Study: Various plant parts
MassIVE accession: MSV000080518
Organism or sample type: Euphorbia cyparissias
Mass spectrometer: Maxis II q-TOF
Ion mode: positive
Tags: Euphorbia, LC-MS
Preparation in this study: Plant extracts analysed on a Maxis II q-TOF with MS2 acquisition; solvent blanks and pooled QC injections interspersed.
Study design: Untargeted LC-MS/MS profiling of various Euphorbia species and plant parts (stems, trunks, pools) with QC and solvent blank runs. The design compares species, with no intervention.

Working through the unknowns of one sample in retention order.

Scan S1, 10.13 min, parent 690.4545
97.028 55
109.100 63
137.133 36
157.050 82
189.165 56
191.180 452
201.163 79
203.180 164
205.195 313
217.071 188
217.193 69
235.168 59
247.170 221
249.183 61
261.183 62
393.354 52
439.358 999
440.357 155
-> Formula candidates: C37H65NNaO9+ 0.11.

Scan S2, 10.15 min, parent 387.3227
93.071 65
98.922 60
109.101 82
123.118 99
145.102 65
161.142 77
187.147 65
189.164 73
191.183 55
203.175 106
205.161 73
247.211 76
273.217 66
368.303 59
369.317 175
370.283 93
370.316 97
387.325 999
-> Small ions: 123.118 C9H15+, 93.071 C7H9+.

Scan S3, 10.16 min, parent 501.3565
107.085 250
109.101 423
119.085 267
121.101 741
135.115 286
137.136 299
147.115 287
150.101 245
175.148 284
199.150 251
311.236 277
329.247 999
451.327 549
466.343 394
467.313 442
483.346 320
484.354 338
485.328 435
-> Neutral losses: H2O to 483.346.

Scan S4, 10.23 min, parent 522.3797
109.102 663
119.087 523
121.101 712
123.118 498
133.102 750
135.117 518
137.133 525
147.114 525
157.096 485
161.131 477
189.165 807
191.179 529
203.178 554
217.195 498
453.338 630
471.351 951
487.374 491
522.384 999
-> Ion formula probably C30H52NO6+.
Peaks: 109.102 = C8H13+; 119.087 = C9H11+; 123.118 = C9H15+; 135.117 = C10H15+; 137.133 = C10H17+; 161.131 = C12H17+; 189.165 = C14H21+; 191.179 = C14H23+; 203.178 = C15H23+; 217.195 = C16H25+

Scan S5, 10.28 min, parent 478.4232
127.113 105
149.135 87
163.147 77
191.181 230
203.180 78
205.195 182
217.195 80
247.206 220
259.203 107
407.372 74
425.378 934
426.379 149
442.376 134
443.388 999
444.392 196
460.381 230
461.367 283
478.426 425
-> [M+NH4]+ of C30H52O3; a weak lead is Cabraleadiol, CC(C)(O)C1CCC(C)(C2CCC3(C)C2CCC2C4(C)CCC(O)C(C)(C)C4CCC23C)O1 or something close to it.
Peaks: 127.113 = C8H15O+; 163.147 = C12H19+; 191.181 = C14H23+; 203.180 = C15H23+; 205.195 = C15H25+; 217.195 = C16H25+; 247.206 = C17H27O+; 259.203 = C18H27O+; 425.378 = C30H49O+ loss of 2 H2O + NH3; 443.388 = C30H51O2+ loss of H2O + NH3; 478.426 = precursor
Ranked candidates for C30H52O3 [M+NH4]+: Cabraleadiol, CC(C)(O)C1CCC(C)(C2CCC3(C)C2CCC2C4(C)CCC(O)C(C)(C)C4CCC23C)O1 (0.14); C=C(CCC(O)C(C)(C)O)C1CCC2(C)C1CCC1C3(C)CCC(O)C(C)(C)C3CCC12C (0.04); Protopanaxadiol, CC(C)=CCCC(C)(O)C1CCC2(C)C1C(O)CC1C3(C)CCC(O)C(C)(C)C3CCC12C (0.03); none of these (0.79)

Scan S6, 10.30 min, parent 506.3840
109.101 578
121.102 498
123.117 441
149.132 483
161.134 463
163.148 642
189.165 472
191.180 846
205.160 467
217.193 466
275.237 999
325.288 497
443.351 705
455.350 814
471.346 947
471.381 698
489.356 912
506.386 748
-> Ion formula probably C30H52NO5+.
Peaks: 109.101 = C8H13+; 123.117 = C9H15+; 149.132 = C11H17+; 161.134 = C12H17+; 163.148 = C12H19+; 189.165 = C14H21+; 191.180 = C14H23+; 205.160 = C14H21O+; 217.193 = C16H25+; 275.237 = C19H31O+; 325.288 = C24H37+ loss of C6H15NO5; 443.351 = C29H47O3+ loss of CH5NO2; 471.346 = C30H47O4+ loss of H2O + NH3; 489.356 = C30H49O5+ loss of NH3; 506.386 = precursor

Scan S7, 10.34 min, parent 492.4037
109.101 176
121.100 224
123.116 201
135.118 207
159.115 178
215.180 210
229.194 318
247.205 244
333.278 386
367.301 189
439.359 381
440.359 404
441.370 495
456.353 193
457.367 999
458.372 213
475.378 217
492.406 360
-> C30H54NO4+; most likely C30H50O4 as [M+NH4]+. No structure assigned.
Peaks: 109.101 = C8H13+; 123.116 = C9H15+; 135.118 = C10H15+; 159.115 = C12H15+; 215.180 = C16H23+; 229.194 = C17H25+; 247.205 = C17H27O+; 333.278 = C22H37O2+ loss of C8H17NO2; 439.359 = C30H47O2+ loss of 2 H2O + NH3; 457.367 = C30H49O3+ loss of H2O + NH3; 475.378 = C30H51O4+ loss of NH3; 492.406 = precursor

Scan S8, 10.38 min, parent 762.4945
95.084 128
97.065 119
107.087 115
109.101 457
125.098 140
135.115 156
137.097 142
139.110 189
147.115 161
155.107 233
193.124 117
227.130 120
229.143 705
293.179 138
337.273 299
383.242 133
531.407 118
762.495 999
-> Small ions: 107.087 C8H11+.

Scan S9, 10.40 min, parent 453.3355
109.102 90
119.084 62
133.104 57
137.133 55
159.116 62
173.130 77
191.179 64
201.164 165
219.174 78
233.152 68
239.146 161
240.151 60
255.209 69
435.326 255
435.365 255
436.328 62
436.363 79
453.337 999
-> Ion formula probably C30H45O3+.
Peaks: 109.102 = C8H13+; 119.084 = C9H11+; 137.133 = C10H17+; 159.116 = C12H15+; 191.179 = C14H23+; 201.164 = C15H21+; 219.174 = C15H23O+; 233.152 = C15H21O2+; 255.209 = C19H27+ loss of C11H18O3; 435.326 = C30H43O2+ loss of H2O; 453.337 = precursor

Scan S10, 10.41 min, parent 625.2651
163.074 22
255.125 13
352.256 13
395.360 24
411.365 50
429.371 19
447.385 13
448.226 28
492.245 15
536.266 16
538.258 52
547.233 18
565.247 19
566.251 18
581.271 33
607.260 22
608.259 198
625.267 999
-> Ion formula probably C35H37N4O7+.
Peaks: 547.233 = C33H31N4O4+ loss of C2H6O3; 565.247 = C33H33N4O5+ loss of C2H4O2; 581.271 = C34H37N4O5+ loss of CO2; 607.260 = C35H35N4O6+ loss of H2O; 625.267 = precursor

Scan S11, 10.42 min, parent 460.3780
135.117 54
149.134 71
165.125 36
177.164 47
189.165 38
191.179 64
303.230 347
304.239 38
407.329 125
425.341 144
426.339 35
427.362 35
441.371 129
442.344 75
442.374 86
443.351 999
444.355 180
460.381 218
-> C29H50NO3+; most likely C29H46O3 as [M+NH4]+. No structure assigned.
Peaks: 135.117 = C10H15+; 149.134 = C11H17+; 177.164 = C13H21+; 191.179 = C14H23+; 303.230 = C20H31O2+ loss of C9H19NO; 407.329 = C29H43O+ loss of 2 H2O + NH3; 425.341 = C29H45O2+ loss of H2O + NH3; 443.351 = C29H47O3+ loss of NH3; 460.381 = precursor

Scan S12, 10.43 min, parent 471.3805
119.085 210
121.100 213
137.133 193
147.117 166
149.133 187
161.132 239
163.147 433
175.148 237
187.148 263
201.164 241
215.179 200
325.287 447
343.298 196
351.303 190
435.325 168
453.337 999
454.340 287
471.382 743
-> The ion is C31H51O3+. This scan alone may not settle the call.
Peaks: 119.085 = C9H11+; 137.133 = C10H17+; 147.117 = C11H15+; 149.133 = C11H17+; 161.132 = C12H17+; 163.147 = C12H19+; 175.148 = C13H19+; 187.148 = C14H19+; 201.164 = C15H21+; 215.179 = C16H23+; 325.287 = C24H37+ loss of C7H14O3; 343.298 = C24H39O+ loss of C7H12O2; 351.303 = C26H39+ loss of C5H12O3; 471.382 = precursor

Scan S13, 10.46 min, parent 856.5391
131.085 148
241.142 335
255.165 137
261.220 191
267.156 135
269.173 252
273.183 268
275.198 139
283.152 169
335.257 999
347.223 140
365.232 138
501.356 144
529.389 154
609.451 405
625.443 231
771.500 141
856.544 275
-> No confident match or formula.

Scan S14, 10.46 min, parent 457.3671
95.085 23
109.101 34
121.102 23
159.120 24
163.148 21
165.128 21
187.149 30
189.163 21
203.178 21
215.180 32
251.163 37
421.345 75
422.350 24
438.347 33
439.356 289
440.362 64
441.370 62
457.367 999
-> C30H49O3+; most likely C30H48O3 as [M+H]+. No structure assigned.
Peaks: 95.085 = C7H11+; 109.101 = C8H13+; 163.148 = C12H19+; 165.128 = C11H17O+; 187.149 = C14H19+; 189.163 = C14H21+; 203.178 = C15H23+; 215.180 = C16H23+; 251.163 = C15H23O3+; 421.345 = C30H45O+ loss of 2 H2O; 439.356 = C30H47O2+ loss of H2O; 457.367 = precursor

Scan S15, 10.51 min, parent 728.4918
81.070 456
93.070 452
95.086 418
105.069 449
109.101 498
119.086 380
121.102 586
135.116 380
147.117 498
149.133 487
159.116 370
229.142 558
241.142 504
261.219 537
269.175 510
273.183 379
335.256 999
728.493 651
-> Formula candidates: C39H70NO11+ 0.12; C46H66NO6+ 0.08. Small ions: 149.133 C11H17+, 81.070 C6H9+.

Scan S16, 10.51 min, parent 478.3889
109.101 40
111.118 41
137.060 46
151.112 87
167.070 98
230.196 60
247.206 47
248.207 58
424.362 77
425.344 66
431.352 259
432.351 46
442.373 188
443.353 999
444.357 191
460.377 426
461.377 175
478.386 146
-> Ion formula probably C29H52NO4+.
Peaks: 111.118 = C8H15+; 137.060 = C8H9O2+; 151.112 = C10H15O+; 167.070 = C9H11O3+; 247.206 = C17H27O+; 425.344 = C29H45O2+ loss of 2 H2O + NH3; 431.352 = C28H47O3+ loss of CH5NO; 432.351 = C27H46NO3+ loss of C2H6O; 443.353 = C29H47O3+ loss of H2O + NH3; 460.377 = C29H50NO3+ loss of H2O; 478.386 = precursor

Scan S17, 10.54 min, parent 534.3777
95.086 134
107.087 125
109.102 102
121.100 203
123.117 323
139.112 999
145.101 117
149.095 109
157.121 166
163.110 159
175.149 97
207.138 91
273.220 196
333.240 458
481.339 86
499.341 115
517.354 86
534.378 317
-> C31H52NO6+; most likely C31H48O6 as [M+NH4]+. No structure assigned.
Peaks: 95.086 = C7H11+; 109.102 = C8H13+; 123.117 = C9H15+; 139.112 = C9H15O+; 145.101 = C11H13+; 149.095 = C10H13O+; 157.121 = C9H17O2+; 163.110 = C11H15O+; 175.149 = C13H19+; 207.138 = C13H19O2+; 273.220 = C19H29O+; 333.240 = C21H33O3+; 499.341 = C31H47O5+ loss of H2O + NH3; 517.354 = C31H49O6+ loss of NH3; 534.378 = precursor

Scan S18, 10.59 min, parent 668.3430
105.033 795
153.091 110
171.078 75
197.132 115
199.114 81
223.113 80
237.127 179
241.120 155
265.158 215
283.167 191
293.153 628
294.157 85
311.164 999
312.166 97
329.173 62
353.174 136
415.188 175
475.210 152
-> Ion formula probably C37H50NO10+.
Peaks: 105.033 = C7H5O+; 153.091 = C9H13O2+; 171.078 = C12H11O+; 197.132 = C15H17+; 223.113 = C16H15O+; 237.127 = C17H17O+; 241.120 = C16H17O2+; 265.158 = C19H21O+; 283.167 = C19H23O2+; 293.153 = C20H21O2+; 311.164 = C20H23O3+; 329.173 = C20H25O4+; 353.174 = C22H25O4+; 415.188 = C27H27O4+; 475.210 = C29H31O6+ loss of C8H19NO4

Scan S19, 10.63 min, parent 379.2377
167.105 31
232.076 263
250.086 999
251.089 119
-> Tentatively Octocrylene, CCCCC(CC)COC(=O)C(C#N)=C(c1ccccc1)c1ccccc1 (C24H27NO2, [M+NH4]+). Class: Benzene and substituted derivatives.
Peaks: 250.086 = C16H12NO2+ loss of C8H19N
Ranked candidates for C24H27NO2 [M+NH4]+: Octocrylene, CCCCC(CC)COC(=O)C(C#N)=C(c1ccccc1)c1ccccc1 (0.64); none of these (0.36)

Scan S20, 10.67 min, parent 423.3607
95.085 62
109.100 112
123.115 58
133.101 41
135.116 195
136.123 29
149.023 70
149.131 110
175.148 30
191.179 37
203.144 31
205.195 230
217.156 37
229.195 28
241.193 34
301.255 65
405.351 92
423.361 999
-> Ion formula probably C30H47O+.
Peaks: 95.085 = C7H11+; 109.100 = C8H13+; 123.115 = C9H15+; 135.116 = C10H15+; 149.131 = C11H17+; 175.148 = C13H19+; 191.179 = C14H23+; 203.144 = C14H19O+; 205.195 = C15H25+; 229.195 = C17H25+ loss of C13H22O; 241.193 = C18H25+ loss of C12H22O; 301.255 = C21H33O+ loss of C9H14; 405.351 = C30H45+ loss of H2O; 423.361 = precursor

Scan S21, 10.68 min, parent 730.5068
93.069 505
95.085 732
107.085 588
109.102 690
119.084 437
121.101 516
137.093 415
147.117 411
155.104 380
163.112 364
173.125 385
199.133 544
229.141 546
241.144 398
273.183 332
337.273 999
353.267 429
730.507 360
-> Small ions: 109.102 C8H13+.

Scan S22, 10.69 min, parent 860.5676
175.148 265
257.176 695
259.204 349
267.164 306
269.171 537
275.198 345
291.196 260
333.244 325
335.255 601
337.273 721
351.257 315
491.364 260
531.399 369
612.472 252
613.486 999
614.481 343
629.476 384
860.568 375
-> Ion formula probably C45H83NO12P+.
Peaks: 175.148 = C13H19+; 257.176 = C14H25O4+; 259.204 = C18H27O+; 275.198 = C18H27O2+; 291.196 = C18H27O3+; 335.255 = C21H35O3+; 337.273 = C21H37O3+; 491.364 = C30H52O3P+; 860.568 = precursor

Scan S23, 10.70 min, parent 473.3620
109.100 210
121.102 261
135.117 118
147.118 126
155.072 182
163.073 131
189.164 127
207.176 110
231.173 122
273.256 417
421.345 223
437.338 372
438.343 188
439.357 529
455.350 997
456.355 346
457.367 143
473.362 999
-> C30H49O4+; most likely C30H48O4 as [M+H]+. No structure assigned. This scan alone may not settle the call.
Peaks: 109.100 = C8H13+; 135.117 = C10H15+; 147.118 = C11H15+; 155.072 = C8H11O3+; 189.164 = C14H21+; 207.176 = C14H23O+; 231.173 = C16H23O+; 273.256 = C20H33+; 437.338 = C30H45O2+ loss of 2 H2O; 455.350 = C30H47O3+ loss of H2O; 473.362 = precursor
Ranked candidates for C30H48O4 [M+H]+: Wilfolic acid C, CC1C(=O)C(O)CC2C1(C)CCC1C2(C)CCC2(C)C3CC(C)(C(=O)O)CCC3(C)CCC12C (0.16); none of these (0.84)

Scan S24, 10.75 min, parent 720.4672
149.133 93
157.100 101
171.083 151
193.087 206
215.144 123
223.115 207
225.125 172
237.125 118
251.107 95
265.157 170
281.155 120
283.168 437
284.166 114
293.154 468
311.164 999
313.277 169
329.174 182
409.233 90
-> Formula candidates: C40H66NO10+ 0.27. Small ions: 149.133 C11H17+.

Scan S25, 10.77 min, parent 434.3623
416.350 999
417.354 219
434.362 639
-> Ion formula probably C27H48NO3+.
Peaks: 416.350 = C27H46NO2+ loss of H2O; 434.362 = precursor
